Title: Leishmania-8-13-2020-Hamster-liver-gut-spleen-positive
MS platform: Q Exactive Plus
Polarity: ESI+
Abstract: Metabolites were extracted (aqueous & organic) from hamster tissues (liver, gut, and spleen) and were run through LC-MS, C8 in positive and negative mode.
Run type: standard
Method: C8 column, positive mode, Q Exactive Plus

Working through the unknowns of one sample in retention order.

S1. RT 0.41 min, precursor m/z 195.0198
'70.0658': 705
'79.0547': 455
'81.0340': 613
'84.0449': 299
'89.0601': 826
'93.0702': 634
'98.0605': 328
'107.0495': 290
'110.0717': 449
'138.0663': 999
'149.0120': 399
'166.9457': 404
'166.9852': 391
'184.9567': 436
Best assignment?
By mass alone: 107.0495 C7H7O+, 81.0340 C5H5O+, 79.0547 C6H7+.

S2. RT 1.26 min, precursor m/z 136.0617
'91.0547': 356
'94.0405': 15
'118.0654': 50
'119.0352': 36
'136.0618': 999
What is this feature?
The ion is C5H6N5+.

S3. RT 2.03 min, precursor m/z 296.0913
'54.0140': 14
'60.0451': 23 C2H6NO+
'70.0657': 47
'72.0813': 36
'84.0813': 81
'86.0970': 54
'109.1014': 13
'110.0712': 23
'129.1027': 25
'168.0811': 50 C12H10N+
'200.0709': 37 C12H10NO2+
'236.0704': 175 C15H10NO2+
'268.0600': 102 C15H10NO4+
'296.0913': 999 C17H14NO4+ precursor
Annotation?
Ion formula probably C17H14NO4+.

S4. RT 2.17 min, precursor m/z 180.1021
'56.9655': 484
'72.0812': 92 C4H10N+
'84.0814': 134 C5H10N+
'86.0969': 150
'97.9917': 141
'108.0446': 98 C6H6NO+
'116.0017': 89
'120.0809': 156 C8H10N+
'129.1021': 79
'134.0601': 77 C8H8NO+
'152.0706': 69 C8H10NO2+
'152.1070': 296 C9H14NO+
'162.0913': 120 C10H12NO+
'180.1017': 999 C10H14NO2+ precursor
Which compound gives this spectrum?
Ion formula probably C10H14NO2+.
Candidates for C10H13NO2 [M+H]+, with the chance of each: fusaric acid, CCCCc1ccc(C(=O)O)nc1 (0.24) | not listed (0.76)

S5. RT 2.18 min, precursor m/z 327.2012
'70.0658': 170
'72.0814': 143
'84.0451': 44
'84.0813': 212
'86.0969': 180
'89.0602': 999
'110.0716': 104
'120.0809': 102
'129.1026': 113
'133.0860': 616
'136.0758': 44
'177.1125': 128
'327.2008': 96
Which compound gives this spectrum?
By mass alone: 133.0860 C6H13O3+, 129.1026 C6H13N2O+, 120.0809 C8H10N+, 110.0716 C5H8N3+, 89.0602 C4H9O2+, 86.0969 C5H12N+, 84.0813 C5H10N+, 72.0814 C4H10N+, 70.0658 C4H8N+. Candidate ion formulas, none certain: C15H27N4O4+ 0.09.

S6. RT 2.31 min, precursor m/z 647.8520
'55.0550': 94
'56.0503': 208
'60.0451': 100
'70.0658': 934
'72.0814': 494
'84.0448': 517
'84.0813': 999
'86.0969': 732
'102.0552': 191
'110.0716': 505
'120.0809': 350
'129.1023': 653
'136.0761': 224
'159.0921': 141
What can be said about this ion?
By mass alone: 159.0921 C10H11N2+, 136.0761 C8H10NO+, 129.1023 C6H13N2O+, 120.0809 C8H10N+, 110.0716 C5H8N3+, 102.0552 C4H8NO2+, 86.0969 C5H12N+, 84.0813 C5H10N+, 84.0448 C4H6NO+, 72.0814 C4H10N+, 70.0658 C4H8N+, 60.0451 C2H6NO+, 56.0503 C3H6N+, 55.0550 C4H7+.

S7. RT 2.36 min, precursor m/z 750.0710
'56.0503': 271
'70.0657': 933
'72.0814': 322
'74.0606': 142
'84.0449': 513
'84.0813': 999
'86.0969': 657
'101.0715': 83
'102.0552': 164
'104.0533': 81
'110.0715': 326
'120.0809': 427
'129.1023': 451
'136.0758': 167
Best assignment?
By mass alone: 136.0758 C8H10NO+, 129.1023 C6H13N2O+, 120.0809 C8H10N+, 110.0715 C5H8N3+, 102.0552 C4H8NO2+, 101.0715 C4H9N2O+, 86.0969 C5H12N+, 84.0813 C5H10N+, 84.0449 C4H6NO+, 74.0606 C3H8NO+, 72.0814 C4H10N+, 70.0657 C4H8N+, 56.0503 C3H6N+.

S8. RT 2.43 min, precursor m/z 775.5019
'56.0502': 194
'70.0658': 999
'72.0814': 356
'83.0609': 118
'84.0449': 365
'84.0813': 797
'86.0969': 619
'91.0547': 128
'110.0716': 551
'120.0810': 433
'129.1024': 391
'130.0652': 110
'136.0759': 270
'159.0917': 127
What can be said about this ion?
By mass alone: 159.0917 C10H11N2+, 136.0759 C8H10NO+, 130.0652 C9H8N+, 129.1024 C6H13N2O+, 120.0810 C8H10N+, 110.0716 C5H8N3+, 91.0547 C7H7+, 86.0969 C5H12N+, 84.0813 C5H10N+, 84.0449 C4H6NO+, 83.0609 C4H7N2+, 72.0814 C4H10N+, 70.0658 C4H8N+, 56.0502 C3H6N+.

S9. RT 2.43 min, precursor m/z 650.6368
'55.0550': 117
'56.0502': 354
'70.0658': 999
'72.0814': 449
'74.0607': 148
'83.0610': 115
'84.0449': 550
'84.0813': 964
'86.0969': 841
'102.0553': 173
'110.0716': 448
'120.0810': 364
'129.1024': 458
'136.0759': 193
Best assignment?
By mass alone: 136.0759 C8H10NO+, 129.1024 C6H13N2O+, 120.0810 C8H10N+, 110.0716 C5H8N3+, 102.0553 C4H8NO2+, 86.0969 C5H12N+, 84.0813 C5H10N+, 84.0449 C4H6NO+, 83.0610 C4H7N2+, 74.0607 C3H8NO+, 72.0814 C4H10N+, 70.0658 C4H8N+, 56.0502 C3H6N+, 55.0550 C4H7+.

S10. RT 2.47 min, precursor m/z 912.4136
'70.0657': 999 C4H8N+
'72.0814': 530 C4H10N+
'74.0606': 88 C3H8NO+
'83.0609': 96 C4H7N2+
'84.0449': 361 C4H6NO+
'84.0813': 903 C5H10N+
'86.0969': 784 C5H12N+
'91.0546': 104 C7H7+
'102.0554': 91 C4H8NO2+
'110.0715': 507 C5H8N3+
'120.0809': 474 C8H10N+
'129.1023': 470 C6H13N2O+
'136.0758': 221 C8H10NO+
'159.0916': 108 C10H11N2+
Identity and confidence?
Ion formula probably C47H58N7O12+.

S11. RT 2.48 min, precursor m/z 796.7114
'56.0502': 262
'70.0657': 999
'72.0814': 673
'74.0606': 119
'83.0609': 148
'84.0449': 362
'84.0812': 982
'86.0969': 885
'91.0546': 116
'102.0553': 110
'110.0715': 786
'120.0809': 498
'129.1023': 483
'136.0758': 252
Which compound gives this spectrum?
By mass alone: 136.0758 C8H10NO+, 129.1023 C6H13N2O+, 120.0809 C8H10N+, 110.0715 C5H8N3+, 102.0553 C4H8NO2+, 91.0546 C7H7+, 86.0969 C5H12N+, 84.0812 C5H10N+, 84.0449 C4H6NO+, 83.0609 C4H7N2+, 74.0606 C3H8NO+, 72.0814 C4H10N+, 70.0657 C4H8N+, 56.0502 C3H6N+.

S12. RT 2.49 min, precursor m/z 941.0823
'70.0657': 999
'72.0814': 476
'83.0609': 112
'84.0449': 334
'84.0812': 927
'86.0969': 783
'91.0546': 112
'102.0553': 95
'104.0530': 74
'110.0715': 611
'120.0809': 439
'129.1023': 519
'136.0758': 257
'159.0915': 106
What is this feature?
By mass alone: 159.0915 C10H11N2+, 136.0758 C8H10NO+, 129.1023 C6H13N2O+, 120.0809 C8H10N+, 110.0715 C5H8N3+, 102.0553 C4H8NO2+, 91.0546 C7H7+, 86.0969 C5H12N+, 84.0812 C5H10N+, 84.0449 C4H6NO+, 83.0609 C4H7N2+, 72.0814 C4H10N+, 70.0657 C4H8N+.

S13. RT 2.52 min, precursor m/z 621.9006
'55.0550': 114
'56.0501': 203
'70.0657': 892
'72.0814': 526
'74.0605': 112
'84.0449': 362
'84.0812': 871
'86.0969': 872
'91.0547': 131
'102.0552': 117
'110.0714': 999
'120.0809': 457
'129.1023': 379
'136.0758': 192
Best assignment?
By mass alone: 136.0758 C8H10NO+, 120.0809 C8H10N+, 110.0714 C5H8N3+, 102.0552 C4H8NO2+, 91.0547 C7H7+, 86.0969 C5H12N+, 84.0812 C5H10N+, 84.0449 C4H6NO+, 74.0605 C3H8NO+, 72.0814 C4H10N+, 70.0657 C4H8N+, 56.0501 C3H6N+, 55.0550 C4H7+.

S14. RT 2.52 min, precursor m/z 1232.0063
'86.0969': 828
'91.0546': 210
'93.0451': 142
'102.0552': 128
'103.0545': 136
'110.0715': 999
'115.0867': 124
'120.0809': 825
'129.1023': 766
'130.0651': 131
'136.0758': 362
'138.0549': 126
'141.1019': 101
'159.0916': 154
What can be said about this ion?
By mass alone: 159.0916 C10H11N2+, 136.0758 C8H10NO+, 130.0651 C9H8N+, 129.1023 C6H13N2O+, 120.0809 C8H10N+, 115.0867 C5H11N2O+, 110.0715 C5H8N3+, 103.0545 C8H7+, 102.0552 C4H8NO2+, 93.0451 C5H5N2+, 91.0546 C7H7+, 86.0969 C5H12N+.

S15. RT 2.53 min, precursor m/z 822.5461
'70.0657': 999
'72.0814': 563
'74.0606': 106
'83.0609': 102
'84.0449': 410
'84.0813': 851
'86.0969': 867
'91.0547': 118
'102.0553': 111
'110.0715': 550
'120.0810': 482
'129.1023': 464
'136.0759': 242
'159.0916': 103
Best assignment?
By mass alone: 159.0916 C10H11N2+, 136.0759 C8H10NO+, 129.1023 C6H13N2O+, 120.0810 C8H10N+, 110.0715 C5H8N3+, 102.0553 C4H8NO2+, 91.0547 C7H7+, 86.0969 C5H12N+, 84.0813 C5H10N+, 84.0449 C4H6NO+, 83.0609 C4H7N2+, 74.0606 C3H8NO+, 72.0814 C4H10N+, 70.0657 C4H8N+.
